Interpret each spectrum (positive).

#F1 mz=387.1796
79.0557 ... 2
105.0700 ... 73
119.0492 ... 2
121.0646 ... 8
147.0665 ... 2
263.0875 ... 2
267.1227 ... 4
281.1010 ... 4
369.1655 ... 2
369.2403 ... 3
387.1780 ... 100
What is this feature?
C22H27O6+; most likely C22H26O6 as [M+H]+. No structure assigned. RT = 0.5 min.
Assigned peaks: m/z 105.0700 C8H9+; m/z 121.0646 C8H9O+; m/z 267.1227 C14H19O5+; m/z 281.1010 C14H17O6+; m/z 387.1780 precursor
Candidates for C22H26O6 [M+H]+, with the chance of each: Cc1ccc(C2OC3COC(c4ccc(C)cc4)OC3C(C(O)CO)O2)cc1 (51%); Cc1ccc(C2OCC(C3OC(c4ccc(C)cc4)OC3C(O)CO)O2)cc1 (5%); Cc1ccc(C2OCC(C(O)C(O)C3COC(c4ccc(C)cc4)O3)O2)cc1 (4%); not listed (40%)

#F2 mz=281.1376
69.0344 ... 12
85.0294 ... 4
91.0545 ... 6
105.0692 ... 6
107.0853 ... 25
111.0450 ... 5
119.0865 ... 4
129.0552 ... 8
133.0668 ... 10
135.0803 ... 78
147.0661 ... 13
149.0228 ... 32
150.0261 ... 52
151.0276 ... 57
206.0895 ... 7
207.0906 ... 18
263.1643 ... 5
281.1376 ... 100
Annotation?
Ion formula probably C15H21O5+. A better scan would help confirm this. RT = 0.5 min

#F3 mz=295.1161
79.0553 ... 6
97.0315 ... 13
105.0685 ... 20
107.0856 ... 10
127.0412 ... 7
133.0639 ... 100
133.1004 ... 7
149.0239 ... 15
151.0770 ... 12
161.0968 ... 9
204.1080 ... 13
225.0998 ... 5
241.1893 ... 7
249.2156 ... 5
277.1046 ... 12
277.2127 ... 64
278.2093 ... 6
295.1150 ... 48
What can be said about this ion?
Mass differences fit C6H10O5 to 133.0639. By mass alone: 133.1004 C10H13+, 107.0856 C8H11+. No confident formula. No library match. RT = 0.6 min

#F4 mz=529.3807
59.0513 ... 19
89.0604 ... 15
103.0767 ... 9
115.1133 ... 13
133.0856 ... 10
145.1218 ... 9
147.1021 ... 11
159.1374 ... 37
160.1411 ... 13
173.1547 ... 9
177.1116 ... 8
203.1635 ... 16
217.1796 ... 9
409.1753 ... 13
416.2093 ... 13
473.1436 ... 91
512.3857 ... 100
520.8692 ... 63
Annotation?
By mass alone: 147.1021 C7H15O3+, 89.0604 C4H9O2+. No confident formula. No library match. RT = 0.8 min

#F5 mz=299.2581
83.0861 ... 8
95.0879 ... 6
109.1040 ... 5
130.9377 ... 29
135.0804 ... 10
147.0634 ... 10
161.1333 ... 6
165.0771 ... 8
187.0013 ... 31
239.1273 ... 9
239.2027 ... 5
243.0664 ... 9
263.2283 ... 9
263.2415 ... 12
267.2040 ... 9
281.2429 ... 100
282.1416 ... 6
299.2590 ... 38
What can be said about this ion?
Ion formula probably C18H35O3+. A better scan would help confirm this. Much of the strong signal is not assigned to this ion. RT = 0.9 min

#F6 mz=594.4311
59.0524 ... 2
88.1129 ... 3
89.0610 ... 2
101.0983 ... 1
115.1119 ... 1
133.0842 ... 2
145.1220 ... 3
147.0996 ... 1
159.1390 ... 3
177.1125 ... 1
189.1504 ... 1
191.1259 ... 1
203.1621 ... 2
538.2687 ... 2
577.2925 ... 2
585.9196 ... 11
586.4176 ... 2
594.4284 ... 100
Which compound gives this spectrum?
By mass alone: 115.1119 C7H15O+, 88.1129 C5H14N+. No confident formula. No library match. RT = 0.9 min

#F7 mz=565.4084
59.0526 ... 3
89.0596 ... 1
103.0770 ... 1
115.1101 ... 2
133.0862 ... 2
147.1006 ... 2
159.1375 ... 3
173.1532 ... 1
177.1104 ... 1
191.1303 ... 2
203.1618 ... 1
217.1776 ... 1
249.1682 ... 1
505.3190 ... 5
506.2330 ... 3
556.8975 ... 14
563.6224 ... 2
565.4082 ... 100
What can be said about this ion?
By mass alone: 133.0862 C6H13O3+, 89.0596 C4H9O2+. No confident formula. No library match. RT = 1.0 min

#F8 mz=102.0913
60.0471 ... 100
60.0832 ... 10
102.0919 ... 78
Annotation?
Ion formula probably C5H12NO+. RT = 1.1 min

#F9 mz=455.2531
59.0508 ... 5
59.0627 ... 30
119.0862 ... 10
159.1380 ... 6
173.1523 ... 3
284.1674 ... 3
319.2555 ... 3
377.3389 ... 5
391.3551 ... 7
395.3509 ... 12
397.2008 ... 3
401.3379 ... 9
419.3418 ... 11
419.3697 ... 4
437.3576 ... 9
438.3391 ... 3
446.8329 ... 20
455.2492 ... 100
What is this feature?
By mass alone: 159.1380 C9H19O2+, 119.0862 C9H11+. No confident formula. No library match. RT = 1.3 min

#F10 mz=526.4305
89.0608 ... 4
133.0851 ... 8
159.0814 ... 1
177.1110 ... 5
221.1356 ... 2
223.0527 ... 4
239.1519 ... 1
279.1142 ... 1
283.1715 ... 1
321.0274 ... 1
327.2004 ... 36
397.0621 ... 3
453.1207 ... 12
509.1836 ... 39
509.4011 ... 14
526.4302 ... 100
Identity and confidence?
C27H60NO8+; most likely C27H56O8 as [M+NH4]+. No structure assigned. Likely class: Organooxygen compounds. RT = 2.1 min.
Assigned peaks: m/z 327.2004 C14H31O8+; m/z 509.4011 C27H57O8+ loss of NH3; m/z 526.4302 precursor
Candidates for C27H56O8 [M+NH4]+, with the chance of each: CCCCCCCCCCCCCOCCOCCOCCOCCOCCOCCOCCO (12%); CC(C)CCCCCCCCCCOCCOCCOCCOCCOCCOCCOCCO (7%); CCCCCCCCCCCC(C)OCCOCCOCCOCCOCCOCCOCCO (in silico) (6%); not listed (75%)

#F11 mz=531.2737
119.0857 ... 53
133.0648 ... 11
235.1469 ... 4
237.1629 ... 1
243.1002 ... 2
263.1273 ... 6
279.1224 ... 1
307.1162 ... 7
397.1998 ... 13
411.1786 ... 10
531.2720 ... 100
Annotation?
Ion formula probably C33H39O6+. This ion alone may not settle the call. RT = 2.1 min.
Assigned peaks: m/z 119.0857 C9H11+; m/z 133.0648 C9H9O+; m/z 235.1469 C18H19+; m/z 243.1002 C15H15O3+; m/z 263.1273 C15H19O4+; m/z 307.1162 C16H19O6+; m/z 397.1998 C24H29O5+; m/z 411.1786 C24H27O6+; m/z 531.2720 precursor

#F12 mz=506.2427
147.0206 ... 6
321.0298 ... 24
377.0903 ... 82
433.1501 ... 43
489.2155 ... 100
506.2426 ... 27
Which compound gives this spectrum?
C23H42NO7P2+; most likely C23H38O7P2 as [M+NH4]+. No structure assigned. RT = 2.2 min.
Assigned peaks: m/z 147.0206 C5H8O3P+; m/z 321.0298 C11H15O7P2+; m/z 377.0903 C15H23O7P2+; m/z 489.2155 C23H39O7P2+ loss of NH3; m/z 506.2426 precursor
Candidates for C23H38O7P2 [M+NH4]+, with the chance of each: CC(C)(C)c1cc(C(C)(C)C)c(OP2OCC3(CO2)COP(=O)(O)OC3)c(C(C)(C)C)c1 (in silico) (18%); not listed (82%)

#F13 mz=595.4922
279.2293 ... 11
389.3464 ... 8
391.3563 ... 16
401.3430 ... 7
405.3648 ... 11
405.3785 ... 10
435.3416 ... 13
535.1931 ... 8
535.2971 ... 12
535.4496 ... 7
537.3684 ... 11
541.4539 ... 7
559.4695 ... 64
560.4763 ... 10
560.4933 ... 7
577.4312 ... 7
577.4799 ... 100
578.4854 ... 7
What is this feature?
Ion formula probably C36H67O6+. The call may need more than this one scan. RT = 2.3 min.
Assigned peaks: m/z 391.3563 C26H47O2+; m/z 559.4695 C36H63O4+ loss of 2 H2O; m/z 560.4763 C36H64O4+•; m/z 577.4799 C36H65O5+ loss of H2O
Candidates for C36H66O6 [M+H]+, with the chance of each: CCCCCCC(O)CC=CCCCCCCC(C(=O)O)C(=CCC(O)CCCCCC)CCCCCCCC(=O)O (8%); CCCCCCC(O)CC=CCCCCCCC(C(=O)O)C(=CCCCCCCCCO)CCCCCCCC(=O)O (4%); not listed (88%)

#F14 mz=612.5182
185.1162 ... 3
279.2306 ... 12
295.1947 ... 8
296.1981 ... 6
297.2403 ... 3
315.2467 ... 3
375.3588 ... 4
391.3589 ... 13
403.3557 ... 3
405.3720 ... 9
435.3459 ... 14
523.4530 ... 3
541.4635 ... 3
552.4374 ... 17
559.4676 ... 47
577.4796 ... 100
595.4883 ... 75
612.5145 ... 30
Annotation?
C36H70NO6+; most likely C36H66O6 as [M+NH4]+. No structure assigned. RT = 2.3 min

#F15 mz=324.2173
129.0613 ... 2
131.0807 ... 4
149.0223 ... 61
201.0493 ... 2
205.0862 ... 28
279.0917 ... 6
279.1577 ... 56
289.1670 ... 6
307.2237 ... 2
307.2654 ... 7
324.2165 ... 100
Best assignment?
The ion is C18H30NO4+. A better scan would help confirm this. RT = 2.4 min.
Assigned peaks: m/z 149.0223 C8H5O3+; m/z 279.1577 C16H23O4+ loss of C2H7N; m/z 324.2165 precursor

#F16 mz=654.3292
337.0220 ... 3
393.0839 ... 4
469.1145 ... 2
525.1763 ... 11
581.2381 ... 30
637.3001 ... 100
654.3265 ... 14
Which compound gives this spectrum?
Ion formula probably C33H54NO8P2+. The call may need more than this one scan. RT = 2.6 min

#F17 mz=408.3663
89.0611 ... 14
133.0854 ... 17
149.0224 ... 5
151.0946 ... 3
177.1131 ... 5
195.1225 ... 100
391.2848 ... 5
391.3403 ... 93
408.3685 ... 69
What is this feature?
[M+NH4]+ of C22H46O5; a weak lead is 2-[2-[2-(2-tetradecoxyethoxy)ethoxy]ethoxy]ethanol, CCCCCCCCCCCCCCOCCOCCOCCOCCO or something close to it. Likely class: Organooxygen compounds. RT = 2.7 min.
Assigned peaks: m/z 195.1225 C8H19O5+; m/z 391.3403 C22H47O5+ loss of NH3; m/z 408.3685 precursor
Candidates for C22H46O5 [M+NH4]+, with the chance of each: 2-[2-[2-(2-tetradecoxyethoxy)ethoxy]ethoxy]ethanol, CCCCCCCCCCCCCCOCCOCCOCCOCCO (51%); not listed (49%)

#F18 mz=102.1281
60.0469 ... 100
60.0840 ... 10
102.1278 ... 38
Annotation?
Ion formula probably C6H16N+. Much of the strong signal is not assigned to this ion. RT = 2.7 min

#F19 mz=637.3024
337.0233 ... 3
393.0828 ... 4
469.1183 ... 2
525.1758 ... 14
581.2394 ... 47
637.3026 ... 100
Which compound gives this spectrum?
Ion formula probably C33H51O8P2+. This ion alone may not settle the call. RT = 2.8 min.
Assigned peaks: m/z 337.0233 C11H15O8P2+; m/z 469.1183 C21H27O8P2+; m/z 581.2394 C29H43O8P2+ loss of C4H8; m/z 637.3026 precursor

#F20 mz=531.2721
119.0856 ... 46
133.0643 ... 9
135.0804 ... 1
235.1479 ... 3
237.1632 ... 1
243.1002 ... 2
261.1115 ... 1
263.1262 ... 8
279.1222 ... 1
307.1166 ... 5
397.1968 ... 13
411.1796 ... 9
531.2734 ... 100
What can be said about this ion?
By mass alone: 119.0856 C9H11+. Formula candidates: C33H39O6+ (95% of fragment height); C26H44O9P+ (95% of fragment height). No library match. RT = 2.8 min

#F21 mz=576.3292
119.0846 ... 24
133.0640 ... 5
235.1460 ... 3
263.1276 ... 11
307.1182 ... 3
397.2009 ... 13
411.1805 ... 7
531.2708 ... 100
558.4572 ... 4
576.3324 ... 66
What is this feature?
Mass differences fit C2H7N to 531.2708. By mass alone: 119.0846 C9H11+. No confident formula. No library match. RT = 2.8 min

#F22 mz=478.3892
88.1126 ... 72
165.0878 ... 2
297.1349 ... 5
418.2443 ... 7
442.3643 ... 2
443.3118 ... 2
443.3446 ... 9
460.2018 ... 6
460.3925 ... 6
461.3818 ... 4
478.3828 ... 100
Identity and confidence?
By mass alone: 88.1126 C5H14N+. Formula candidates: C29H52NO4+ (31% of fragment height). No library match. RT = 3.0 min

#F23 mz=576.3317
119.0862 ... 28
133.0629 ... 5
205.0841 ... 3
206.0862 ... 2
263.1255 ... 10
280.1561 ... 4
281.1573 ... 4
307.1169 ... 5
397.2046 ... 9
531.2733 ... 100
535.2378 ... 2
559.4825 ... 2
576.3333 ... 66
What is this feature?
Mass differences fit C2H7N to 531.2733. By mass alone: 119.0862 C9H11+. No confident formula. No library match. RT = 3.1 min

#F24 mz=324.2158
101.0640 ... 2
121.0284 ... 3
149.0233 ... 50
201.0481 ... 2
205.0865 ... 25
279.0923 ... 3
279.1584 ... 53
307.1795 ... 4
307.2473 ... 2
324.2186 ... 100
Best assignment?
The ion is C18H30NO4+. A better scan would help confirm this. RT = 3.1 min.
Assigned peaks: m/z 121.0284 C7H5O2+; m/z 149.0233 C8H5O3+; m/z 279.1584 C16H23O4+ loss of C2H7N; m/z 324.2186 precursor

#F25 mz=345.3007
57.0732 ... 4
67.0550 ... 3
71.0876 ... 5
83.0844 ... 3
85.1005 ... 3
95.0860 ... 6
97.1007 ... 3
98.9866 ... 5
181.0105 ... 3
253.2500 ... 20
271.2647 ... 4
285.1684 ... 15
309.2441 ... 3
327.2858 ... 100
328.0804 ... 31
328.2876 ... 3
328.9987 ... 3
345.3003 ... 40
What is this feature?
Ion formula probably C20H41O4+. A better scan would help confirm this. RT = 3.1 min

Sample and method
Organism: Homo sapiens
Clinical group: fatty liver disease (NAFLD)
Method: positive mode QTOF
Treatment: subcutaneous leptin
Time: 12 months
Material: serum
Title: Metabolomics Workbench ST000677 - GNPS - Nonalcoholic steatohepatitis (NASH) changes with S.Q. Leptin administrations
Repository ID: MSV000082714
